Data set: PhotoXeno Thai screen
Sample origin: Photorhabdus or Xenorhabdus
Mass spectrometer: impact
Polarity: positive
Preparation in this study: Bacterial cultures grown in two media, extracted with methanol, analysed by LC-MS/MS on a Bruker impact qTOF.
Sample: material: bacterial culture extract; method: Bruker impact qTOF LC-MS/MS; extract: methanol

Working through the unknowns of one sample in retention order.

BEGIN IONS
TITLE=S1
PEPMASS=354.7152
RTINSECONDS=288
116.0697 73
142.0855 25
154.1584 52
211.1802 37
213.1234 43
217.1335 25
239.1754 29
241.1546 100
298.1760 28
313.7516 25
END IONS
By mass alone: 154.1584 C10H20N+, 116.0697 C5H10NO2+. Formula: undetermined. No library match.

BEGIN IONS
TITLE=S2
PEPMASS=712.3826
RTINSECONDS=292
197.1285 20 C10H17N2O2+
199.1077 18 C9H15N2O3+
213.1233 100 C10H17N2O3+
296.1970 16
298.1761 53
397.2442 72
398.2464 19
496.3127 90
497.3162 29
708.4282 23
END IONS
C32H54N7O11+; most likely C32H53N7O11 as [M+H]+. No structure assigned.

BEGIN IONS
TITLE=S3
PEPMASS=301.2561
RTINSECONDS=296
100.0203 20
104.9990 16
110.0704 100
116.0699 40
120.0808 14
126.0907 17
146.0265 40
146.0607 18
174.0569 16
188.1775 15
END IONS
By mass alone: 116.0699 C5H10NO2+. Formula: undetermined. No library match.

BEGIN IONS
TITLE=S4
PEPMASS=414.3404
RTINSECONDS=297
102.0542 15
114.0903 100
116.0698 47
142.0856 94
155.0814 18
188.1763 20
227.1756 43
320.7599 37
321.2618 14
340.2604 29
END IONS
By mass alone: 116.0698 C5H10NO2+, 102.0542 C4H8NO2+. Formula: undetermined. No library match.

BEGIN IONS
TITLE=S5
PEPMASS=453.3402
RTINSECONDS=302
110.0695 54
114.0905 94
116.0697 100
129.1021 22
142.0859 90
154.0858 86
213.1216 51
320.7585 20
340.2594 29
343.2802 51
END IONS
By mass alone: 116.0697 C5H10NO2+. Formula: undetermined. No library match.

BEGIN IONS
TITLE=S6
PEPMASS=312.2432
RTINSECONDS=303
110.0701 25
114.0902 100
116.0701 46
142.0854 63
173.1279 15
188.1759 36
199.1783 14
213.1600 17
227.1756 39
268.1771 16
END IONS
Formula: undetermined. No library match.

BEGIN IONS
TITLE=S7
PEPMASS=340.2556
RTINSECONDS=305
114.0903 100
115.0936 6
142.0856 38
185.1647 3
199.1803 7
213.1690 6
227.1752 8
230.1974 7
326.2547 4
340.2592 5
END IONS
Formula candidates: C18H34N3O3+ 0.47. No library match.

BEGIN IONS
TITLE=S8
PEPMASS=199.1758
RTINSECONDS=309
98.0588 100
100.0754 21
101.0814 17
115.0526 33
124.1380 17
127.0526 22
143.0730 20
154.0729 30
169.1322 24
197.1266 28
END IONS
Formula: undetermined. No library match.

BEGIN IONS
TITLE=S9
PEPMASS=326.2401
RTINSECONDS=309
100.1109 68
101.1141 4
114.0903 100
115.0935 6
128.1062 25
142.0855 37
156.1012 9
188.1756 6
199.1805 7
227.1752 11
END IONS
By mass alone: 100.1109 C6H14N+. Formula candidates: C17H32N3O3+ 0.26. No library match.

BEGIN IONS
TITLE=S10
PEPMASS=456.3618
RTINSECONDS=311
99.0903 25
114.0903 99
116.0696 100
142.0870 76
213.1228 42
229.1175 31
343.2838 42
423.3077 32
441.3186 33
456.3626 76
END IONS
By mass alone: 142.0870 C7H12NO2+, 116.0696 C5H10NO2+, 99.0903 C5H11N2+. Formula: undetermined. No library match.

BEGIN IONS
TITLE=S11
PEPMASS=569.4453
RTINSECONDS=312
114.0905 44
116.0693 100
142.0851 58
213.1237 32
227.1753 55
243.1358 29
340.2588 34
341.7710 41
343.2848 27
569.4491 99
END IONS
By mass alone: 116.0693 C5H10NO2+. Formula: undetermined. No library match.

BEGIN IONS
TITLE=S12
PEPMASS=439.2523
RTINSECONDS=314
99.0898 8 C5H11N2+
114.0894 14
116.0700 100 C5H10NO2+
148.0753 8 C9H10NO+
152.0697 8 C8H10NO2+
181.0972 12 C9H13N2O2+
197.1277 10 C10H17N2O2+
209.0921 9 C10H13N2O3+
213.1213 17 C10H17N2O3+
213.1602 9
END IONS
C21H35N4O6+; most likely C21H34N4O6 as [M+H]+. No structure assigned.

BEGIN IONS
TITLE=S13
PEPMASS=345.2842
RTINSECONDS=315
114.0903 100 C6H12NO+
115.0935 7
142.0856 37 C7H12NO2+
185.1646 4 C10H21N2O+
199.1803 6 C11H23N2O+
213.1676 4 C10H21N4O+
227.1757 9 C12H23N2O2+
230.1972 6
340.2601 4
343.2812 23
END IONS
Tentative composition C17H37N4O3+.

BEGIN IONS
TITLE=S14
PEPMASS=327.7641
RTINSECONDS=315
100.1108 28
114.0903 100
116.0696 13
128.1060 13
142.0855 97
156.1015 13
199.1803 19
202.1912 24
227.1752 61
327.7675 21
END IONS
By mass alone: 116.0696 C5H10NO2+, 100.1108 C6H14N+. Formula: undetermined. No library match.

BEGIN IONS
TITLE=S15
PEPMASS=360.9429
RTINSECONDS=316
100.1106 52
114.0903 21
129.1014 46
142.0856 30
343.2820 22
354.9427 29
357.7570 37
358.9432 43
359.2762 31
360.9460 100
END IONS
By mass alone: 100.1106 C6H14N+. Formula: undetermined. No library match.

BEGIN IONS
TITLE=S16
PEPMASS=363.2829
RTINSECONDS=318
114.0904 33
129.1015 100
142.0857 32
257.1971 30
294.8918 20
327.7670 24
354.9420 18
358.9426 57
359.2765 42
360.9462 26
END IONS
Formula: undetermined. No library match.

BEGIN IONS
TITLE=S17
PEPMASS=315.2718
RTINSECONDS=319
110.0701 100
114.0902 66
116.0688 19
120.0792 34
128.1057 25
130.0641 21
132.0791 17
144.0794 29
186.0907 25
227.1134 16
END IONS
By mass alone: 116.0688 C5H10NO2+. Formula: undetermined. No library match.

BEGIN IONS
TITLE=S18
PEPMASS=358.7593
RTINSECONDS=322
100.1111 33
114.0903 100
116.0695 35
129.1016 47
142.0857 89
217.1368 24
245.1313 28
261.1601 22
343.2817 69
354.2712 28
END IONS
By mass alone: 116.0695 C5H10NO2+, 100.1111 C6H14N+. Formula: undetermined. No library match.

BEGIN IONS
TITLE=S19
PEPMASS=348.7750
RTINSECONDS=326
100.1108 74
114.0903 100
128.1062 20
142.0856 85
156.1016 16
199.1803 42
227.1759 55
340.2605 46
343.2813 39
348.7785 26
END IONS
By mass alone: 100.1108 C6H14N+. Formula: undetermined. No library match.

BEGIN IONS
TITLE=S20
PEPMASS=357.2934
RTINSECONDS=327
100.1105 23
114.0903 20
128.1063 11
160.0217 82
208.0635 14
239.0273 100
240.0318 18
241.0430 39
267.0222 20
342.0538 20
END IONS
By mass alone: 100.1105 C6H14N+. Formula: undetermined. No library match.

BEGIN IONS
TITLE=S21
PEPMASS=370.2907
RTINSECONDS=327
114.0902 73 C6H12NO+
142.0858 100 C7H12NO2+
188.1757 73
199.1804 36
220.1677 33
227.1756 75
276.7093 26
326.2437 71
340.2591 42
370.2935 59 C21H40NO4+ precursor
END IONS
Tentative composition C21H40NO4+.

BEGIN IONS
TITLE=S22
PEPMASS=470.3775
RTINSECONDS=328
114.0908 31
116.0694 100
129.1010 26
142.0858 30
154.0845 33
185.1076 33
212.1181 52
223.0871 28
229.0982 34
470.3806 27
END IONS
By mass alone: 116.0694 C5H10NO2+. Formula: undetermined. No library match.

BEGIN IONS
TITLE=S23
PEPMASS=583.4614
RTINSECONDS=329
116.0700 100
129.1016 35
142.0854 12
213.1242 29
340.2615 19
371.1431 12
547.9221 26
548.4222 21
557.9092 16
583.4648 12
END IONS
Precursor loses H2O + NH3 to 548.4222. By mass alone: 116.0700 C5H10NO2+. Formula: undetermined. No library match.

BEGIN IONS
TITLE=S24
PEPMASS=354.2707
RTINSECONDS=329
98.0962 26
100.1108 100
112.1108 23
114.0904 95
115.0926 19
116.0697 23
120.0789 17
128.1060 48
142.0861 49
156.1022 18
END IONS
By mass alone: 116.0697 C5H10NO2+, 112.1108 C7H14N+, 100.1108 C6H14N+, 98.0962 C6H12N+. Formula candidates: C19H36N3O3+ 0.12. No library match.

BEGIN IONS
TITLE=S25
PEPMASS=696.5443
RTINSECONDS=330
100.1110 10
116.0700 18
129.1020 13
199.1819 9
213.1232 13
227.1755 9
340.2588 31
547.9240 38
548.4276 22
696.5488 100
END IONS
By mass alone: 116.0700 C5H10NO2+, 100.1110 C6H14N+. Formula: undetermined. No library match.

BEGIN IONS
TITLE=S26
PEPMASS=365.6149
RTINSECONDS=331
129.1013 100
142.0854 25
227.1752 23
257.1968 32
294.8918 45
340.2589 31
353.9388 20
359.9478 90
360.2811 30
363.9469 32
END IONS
Formula: undetermined. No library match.

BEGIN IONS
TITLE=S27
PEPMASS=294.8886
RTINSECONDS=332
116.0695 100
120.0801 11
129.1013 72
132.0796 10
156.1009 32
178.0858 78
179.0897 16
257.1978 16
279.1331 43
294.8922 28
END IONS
Formula: undetermined. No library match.

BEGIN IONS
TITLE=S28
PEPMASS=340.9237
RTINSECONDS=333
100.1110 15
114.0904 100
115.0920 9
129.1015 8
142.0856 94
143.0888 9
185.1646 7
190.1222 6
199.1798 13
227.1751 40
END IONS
By mass alone: 100.1110 C6H14N+. Formula: undetermined. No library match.

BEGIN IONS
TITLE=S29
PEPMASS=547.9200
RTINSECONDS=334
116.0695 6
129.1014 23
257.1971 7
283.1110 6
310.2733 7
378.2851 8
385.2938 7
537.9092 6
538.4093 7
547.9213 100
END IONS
By mass alone: 116.0695 C5H10NO2+. Formula: undetermined. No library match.

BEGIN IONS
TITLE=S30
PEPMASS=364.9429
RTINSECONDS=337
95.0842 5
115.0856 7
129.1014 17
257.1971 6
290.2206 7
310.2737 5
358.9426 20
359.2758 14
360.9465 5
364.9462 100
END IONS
By mass alone: 115.0856 C5H11N2O+. Formula: undetermined. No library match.

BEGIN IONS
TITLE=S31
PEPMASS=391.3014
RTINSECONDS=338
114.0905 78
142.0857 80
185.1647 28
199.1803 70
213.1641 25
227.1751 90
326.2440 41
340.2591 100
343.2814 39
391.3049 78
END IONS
Formula: undetermined. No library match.

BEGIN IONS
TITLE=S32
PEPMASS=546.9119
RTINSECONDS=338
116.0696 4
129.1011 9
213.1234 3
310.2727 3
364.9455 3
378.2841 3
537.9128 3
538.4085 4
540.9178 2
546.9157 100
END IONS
By mass alone: 116.0696 C5H10NO2+. Formula: undetermined. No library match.

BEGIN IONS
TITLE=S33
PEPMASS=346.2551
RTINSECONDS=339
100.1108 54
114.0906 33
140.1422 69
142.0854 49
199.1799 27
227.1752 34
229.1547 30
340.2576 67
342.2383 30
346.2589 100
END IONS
By mass alone: 140.1422 C9H18N+, 100.1108 C6H14N+. Formula: undetermined. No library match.

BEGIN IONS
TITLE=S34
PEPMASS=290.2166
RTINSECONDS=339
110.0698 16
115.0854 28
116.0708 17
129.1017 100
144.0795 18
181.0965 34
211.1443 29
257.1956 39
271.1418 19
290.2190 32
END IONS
By mass alone: 116.0708 C5H10NO2+, 115.0854 C5H11N2O+. Formula: undetermined. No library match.
